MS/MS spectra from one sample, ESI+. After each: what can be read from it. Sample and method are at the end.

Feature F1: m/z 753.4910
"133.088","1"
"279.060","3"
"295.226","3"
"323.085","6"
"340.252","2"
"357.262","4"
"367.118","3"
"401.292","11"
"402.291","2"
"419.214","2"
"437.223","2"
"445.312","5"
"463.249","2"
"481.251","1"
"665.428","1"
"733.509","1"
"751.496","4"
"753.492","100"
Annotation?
Ion formula probably C36H75NaO12P+. Confidence 0.51. Retention 523 s.
Peaks: 753.492 precursor | 481.251 C20H43NaO9P+ | 133.088 C6H13O3+
Possible structures for C36H75O12P [M+Na]+ (probability): CCCCCCCCCCOCCOCCOCCOCCOP(=O)(O)OCCOCCOCCOCCOCCCCCCCCCC: 0.16 | none of these: 0.84

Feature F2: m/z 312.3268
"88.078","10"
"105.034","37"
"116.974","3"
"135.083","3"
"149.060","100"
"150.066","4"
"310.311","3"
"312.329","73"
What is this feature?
Composition C20H42NO+; not identified further. A better scan would help confirm this. Retention 535 s.

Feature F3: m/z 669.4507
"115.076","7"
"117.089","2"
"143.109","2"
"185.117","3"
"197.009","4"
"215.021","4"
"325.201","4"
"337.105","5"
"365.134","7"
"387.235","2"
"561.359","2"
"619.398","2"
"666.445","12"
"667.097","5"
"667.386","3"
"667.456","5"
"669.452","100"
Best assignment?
Ion formula probably C35H67NaO8P+. Another ion of the same compound would help confirm this. Retention 537 s.

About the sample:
Organism: Homo sapiens
Mass spectrometer: maXis
Preparation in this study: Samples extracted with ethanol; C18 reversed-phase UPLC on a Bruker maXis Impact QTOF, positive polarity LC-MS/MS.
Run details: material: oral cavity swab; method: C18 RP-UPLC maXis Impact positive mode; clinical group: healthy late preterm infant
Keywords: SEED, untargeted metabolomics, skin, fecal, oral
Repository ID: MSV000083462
